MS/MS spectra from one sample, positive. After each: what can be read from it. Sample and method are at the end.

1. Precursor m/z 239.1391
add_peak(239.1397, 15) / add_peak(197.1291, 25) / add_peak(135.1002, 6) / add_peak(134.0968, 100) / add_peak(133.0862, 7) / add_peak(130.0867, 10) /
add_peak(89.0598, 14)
Precursor loses C2H2O to 197.1291. Fragment formulas: 197.1291 C10H17N2O2+, 134.0968 C9H12N+, 130.0867 C6H12NO2+. Ion formula probably C12H19N2O3+. Likely class: Carboxylic acids and derivatives. Estimated probability 0.72. tR 2.9 min.
Structure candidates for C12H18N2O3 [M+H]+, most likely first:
CC(=O)NC(CCCCn1cccc1)C(=O)O (in silico): 17%
something else: 83%

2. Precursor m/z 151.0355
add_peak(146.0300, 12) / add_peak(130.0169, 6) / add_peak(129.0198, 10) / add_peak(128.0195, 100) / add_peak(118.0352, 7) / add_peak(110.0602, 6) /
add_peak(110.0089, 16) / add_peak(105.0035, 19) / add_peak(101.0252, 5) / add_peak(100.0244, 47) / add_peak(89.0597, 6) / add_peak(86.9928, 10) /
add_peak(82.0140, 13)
Probably not a sample metabolite as such: magnesium adduct ion, MgC5H7N2O2+. Estimated probability 0.79. tR 2.9 min.

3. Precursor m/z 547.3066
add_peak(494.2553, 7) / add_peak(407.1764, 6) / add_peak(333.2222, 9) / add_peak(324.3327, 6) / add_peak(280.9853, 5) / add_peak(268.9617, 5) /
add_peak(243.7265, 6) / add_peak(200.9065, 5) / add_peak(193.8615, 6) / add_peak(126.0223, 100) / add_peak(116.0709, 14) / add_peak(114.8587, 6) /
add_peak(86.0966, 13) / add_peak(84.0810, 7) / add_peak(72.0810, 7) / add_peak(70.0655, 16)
Ion formula probably C26H47N2O8S+. A better scan would help confirm this. Estimated probability 0.65. tR 2.8 min.

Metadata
Source: Mus musculus
MS platform: Q Exactive
Sample: treatment: mono-colonized with Prevotella stercorea; material: feces
Project: Mono-Colonized GF Reporter Mice
MassIVE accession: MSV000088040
